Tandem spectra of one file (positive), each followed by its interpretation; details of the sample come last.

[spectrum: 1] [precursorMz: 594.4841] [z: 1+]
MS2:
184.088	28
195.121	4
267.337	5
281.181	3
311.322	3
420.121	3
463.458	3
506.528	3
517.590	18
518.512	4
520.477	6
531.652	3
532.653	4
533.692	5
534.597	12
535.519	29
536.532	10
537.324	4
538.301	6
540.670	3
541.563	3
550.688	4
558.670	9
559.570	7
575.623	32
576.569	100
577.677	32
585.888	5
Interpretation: Composition C32H69NO6P+; not identified further. This scan alone may not settle the call. Elutes at 48.8 min.

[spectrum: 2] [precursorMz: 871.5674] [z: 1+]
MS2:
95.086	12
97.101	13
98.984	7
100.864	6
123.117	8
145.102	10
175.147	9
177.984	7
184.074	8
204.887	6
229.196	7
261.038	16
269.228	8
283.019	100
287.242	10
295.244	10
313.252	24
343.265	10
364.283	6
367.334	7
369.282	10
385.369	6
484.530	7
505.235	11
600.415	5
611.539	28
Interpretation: Low-mass fragments fit 145.102 C11H13+, 123.117 C9H15+, 97.101 C7H13+, 95.086 C7H11+. Elutes at 48.5 min.

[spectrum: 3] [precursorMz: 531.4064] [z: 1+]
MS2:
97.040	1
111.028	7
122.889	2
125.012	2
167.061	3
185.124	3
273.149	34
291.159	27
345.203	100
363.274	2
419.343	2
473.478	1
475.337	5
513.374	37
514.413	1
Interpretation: Tentative composition C30H59O5S+. This scan alone may not settle the call. Much of the strong signal is not assigned to this ion. Elutes at 48.8 min.

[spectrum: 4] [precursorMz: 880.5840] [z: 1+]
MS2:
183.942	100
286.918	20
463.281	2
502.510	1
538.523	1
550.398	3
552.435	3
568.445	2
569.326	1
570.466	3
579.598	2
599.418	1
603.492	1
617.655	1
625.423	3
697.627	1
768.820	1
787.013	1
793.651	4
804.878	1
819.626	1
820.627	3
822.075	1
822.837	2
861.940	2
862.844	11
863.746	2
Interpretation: Tentative composition C45H87NO13P+. This ion alone may not settle the call. Elutes at 49.2 min.

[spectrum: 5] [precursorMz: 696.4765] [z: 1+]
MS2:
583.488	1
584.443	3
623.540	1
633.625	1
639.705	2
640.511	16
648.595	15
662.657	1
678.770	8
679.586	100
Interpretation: Tentative composition C42H67NO5P+. This scan alone may not settle the call. Much of the strong signal is not assigned to this ion. Elutes at 48.8 min.

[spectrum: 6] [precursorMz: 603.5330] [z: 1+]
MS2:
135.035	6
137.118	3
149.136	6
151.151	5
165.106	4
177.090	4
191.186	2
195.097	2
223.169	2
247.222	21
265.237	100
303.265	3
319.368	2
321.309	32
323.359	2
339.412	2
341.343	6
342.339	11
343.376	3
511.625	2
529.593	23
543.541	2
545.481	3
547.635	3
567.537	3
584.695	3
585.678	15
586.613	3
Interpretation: Tentative composition C39H71O4+. Much of the strong signal is not assigned to this ion. Elutes at 49.2 min.

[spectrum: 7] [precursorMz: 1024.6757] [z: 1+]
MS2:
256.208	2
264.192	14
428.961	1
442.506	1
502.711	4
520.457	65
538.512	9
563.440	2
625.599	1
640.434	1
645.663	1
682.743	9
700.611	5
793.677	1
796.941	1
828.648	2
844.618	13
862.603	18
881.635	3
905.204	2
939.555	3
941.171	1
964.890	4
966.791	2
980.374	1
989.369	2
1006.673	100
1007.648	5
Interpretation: Tentative composition C52H98NO18+. Class: Sphingolipids. Estimated probability 0.58. Elutes at 48.9 min.
Peak assignments: 700.611: C41H82NO7+; 844.618: C46H86NO12+; 862.603: C49H84NO11+; 1006.673: C52H96NO17+; 1007.648: C52H95O18+
Candidates for C52H97NO18 [M+H]+, with the chance of each: CCCCCCCCCCCCCC=CC(O)C(COC1OC(CO)C(OC2OC(CO)C(OC3OC(CO)C(O)C(O)C3O)C(O)C2O)C(O)C1O)NC(=O)CCCCCCCCCCCCCCC: 0.27; CCCCCCCCCCCCCC=CC(O)C(COC1OC(COC2OC(COC3OC(CO)C(O)C(O)C3O)C(O)C(O)C2O)C(O)C(O)C1O)NC(=O)CCCCCCCCCCCCCCC: 0.05; something else: 0.68

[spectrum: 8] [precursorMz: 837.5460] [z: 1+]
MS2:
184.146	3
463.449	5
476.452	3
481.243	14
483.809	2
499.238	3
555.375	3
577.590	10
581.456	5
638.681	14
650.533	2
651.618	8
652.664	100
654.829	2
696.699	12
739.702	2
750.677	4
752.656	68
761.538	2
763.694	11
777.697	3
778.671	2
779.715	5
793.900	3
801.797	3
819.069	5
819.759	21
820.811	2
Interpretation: Tentative composition C43H82O13P+. This ion alone may not settle the call. Much of the strong signal is not assigned to this ion. Elutes at 48.5 min.

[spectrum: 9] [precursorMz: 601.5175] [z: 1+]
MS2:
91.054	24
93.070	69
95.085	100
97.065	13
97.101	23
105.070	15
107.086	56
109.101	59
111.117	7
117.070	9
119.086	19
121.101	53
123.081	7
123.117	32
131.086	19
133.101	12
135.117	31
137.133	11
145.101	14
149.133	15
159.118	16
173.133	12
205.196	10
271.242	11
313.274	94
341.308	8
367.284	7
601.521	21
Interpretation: Tentative composition C39H69O4+. Elutes at 48.7 min.
Peak assignments: 91.054: C7H7+; 93.070: C7H9+; 95.085: C7H11+; 97.065: C6H9O+; 97.101: C7H13+; 105.070: C8H9+; 107.086: C8H11+; 109.101: C8H13+; 111.117: C8H15+; 117.070: C9H9+; 119.086: C9H11+; 121.101: C9H13+; 123.081: C8H11O+; 123.117: C9H15+; 131.086: C10H11+; 133.101: C10H13+; 135.117: C10H15+; 137.133: C10H17+; 145.101: C11H13+; 149.133: C11H17+; 159.118: C12H15+; 173.133: C13H17+; 205.196: C15H25+; 271.242: C20H31+; 313.274: C19H37O3+; 367.284: C22H39O4+; 601.521: C39H69O4+ (precursor)

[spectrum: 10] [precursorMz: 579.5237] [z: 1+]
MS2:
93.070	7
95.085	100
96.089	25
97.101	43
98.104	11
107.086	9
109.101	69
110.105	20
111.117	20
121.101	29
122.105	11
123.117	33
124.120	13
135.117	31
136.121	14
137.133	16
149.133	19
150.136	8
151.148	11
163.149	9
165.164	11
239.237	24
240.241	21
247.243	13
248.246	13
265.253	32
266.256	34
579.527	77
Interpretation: Tentative formulas, best first: C39H67N2O+ 0.12. Low-mass fragments fit 165.164 C12H21+, 163.149 C12H19+, 151.148 C11H19+, 149.133 C11H17+, 137.133 C10H17+, 135.117 C10H15+, 123.117 C9H15+, 121.101 C9H13+, 111.117 C8H15+, 109.101 C8H13+, 107.086 C8H11+, 97.101 C7H13+, 95.085 C7H11+, 93.070 C7H9+. Elutes at 48.7 min.

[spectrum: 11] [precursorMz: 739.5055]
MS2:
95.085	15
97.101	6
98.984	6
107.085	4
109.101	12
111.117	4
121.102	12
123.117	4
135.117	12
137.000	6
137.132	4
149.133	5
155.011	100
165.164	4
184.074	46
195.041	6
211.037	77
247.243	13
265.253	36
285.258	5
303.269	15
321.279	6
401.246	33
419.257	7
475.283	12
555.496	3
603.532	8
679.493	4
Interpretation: Tentative formulas, best first: C45H72O6P+ 0.21. Low-mass fragments fit 149.133 C11H17+, 135.117 C10H15+, 121.102 C9H13+, 109.101 C8H13+, 97.101 C7H13+, 95.085 C7H11+. Elutes at 49.0 min.

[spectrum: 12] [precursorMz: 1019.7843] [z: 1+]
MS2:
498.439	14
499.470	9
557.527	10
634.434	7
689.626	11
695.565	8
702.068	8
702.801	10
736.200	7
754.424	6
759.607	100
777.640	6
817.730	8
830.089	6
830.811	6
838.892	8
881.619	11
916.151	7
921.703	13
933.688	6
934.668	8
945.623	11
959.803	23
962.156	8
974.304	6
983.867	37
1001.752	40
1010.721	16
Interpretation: Tentative composition C59H107N2O11+. This ion alone may not settle the call. Estimated probability 0.74. Elutes at 49.2 min.
Peak assignments: 499.470: C31H63O4+; 634.434: C36H60NO8+; 689.626: C48H81O2+; 695.565: C38H79O10+; 759.607: C42H83N2O9+; 817.730: C52H97O6+; 921.703: C54H97O11+; 1001.752: C59H103NO11+•

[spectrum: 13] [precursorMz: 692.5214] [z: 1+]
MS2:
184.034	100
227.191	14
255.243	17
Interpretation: Composition C37H75NO8P+; not identified further. This scan alone may not settle the call. Elutes at 48.7 min.

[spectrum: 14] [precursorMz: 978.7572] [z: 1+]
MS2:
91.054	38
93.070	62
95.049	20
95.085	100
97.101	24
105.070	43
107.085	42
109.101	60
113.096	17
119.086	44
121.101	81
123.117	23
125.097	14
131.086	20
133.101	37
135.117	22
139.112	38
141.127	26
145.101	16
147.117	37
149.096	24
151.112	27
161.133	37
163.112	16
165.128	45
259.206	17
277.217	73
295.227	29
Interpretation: Ion C57H104NO11+, likely [M+NH4]+ of C57H100O11; structure open. Class: Glycerolipids. Estimated probability 0.75. Elutes at 49.2 min.
Peak assignments: 91.054: C7H7+; 93.070: C7H9+; 95.049: C6H7O+; 95.085: C7H11+; 97.101: C7H13+; 105.070: C8H9+; 107.085: C8H11+; 109.101: C8H13+; 113.096: C7H13O+; 119.086: C9H11+; 121.101: C9H13+; 123.117: C9H15+; 125.097: C8H13O+; 131.086: C10H11+; 133.101: C10H13+; 135.117: C10H15+; 139.112: C9H15O+; 141.127: C9H17O+; 145.101: C11H13+; 147.117: C11H15+; 149.096: C10H13O+; 151.112: C10H15O+; 161.133: C12H17+; 163.112: C11H15O+; 165.128: C11H17O+; 259.206: C18H27O+; 277.217: C18H29O2+; 295.227: C18H31O3+

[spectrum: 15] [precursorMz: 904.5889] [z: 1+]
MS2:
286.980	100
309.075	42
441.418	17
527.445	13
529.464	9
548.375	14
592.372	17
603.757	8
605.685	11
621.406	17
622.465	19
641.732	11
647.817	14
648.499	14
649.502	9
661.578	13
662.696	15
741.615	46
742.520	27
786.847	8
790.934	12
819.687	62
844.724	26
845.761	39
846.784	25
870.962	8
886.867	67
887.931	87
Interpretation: Tentative composition C47H87NO13P+. Elutes at 49.0 min.

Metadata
Source: Homo sapiens
MS platform: LTQ Orbitrap Velos
Study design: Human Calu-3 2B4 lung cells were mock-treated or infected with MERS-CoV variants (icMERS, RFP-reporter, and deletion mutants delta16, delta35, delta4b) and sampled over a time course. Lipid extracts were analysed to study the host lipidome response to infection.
Material: Calu-3 2B4 cells
Treatment: MERS-CoV delta4b mutant infection
Method: lipidomics, positive mode
Time: 0 hours
Data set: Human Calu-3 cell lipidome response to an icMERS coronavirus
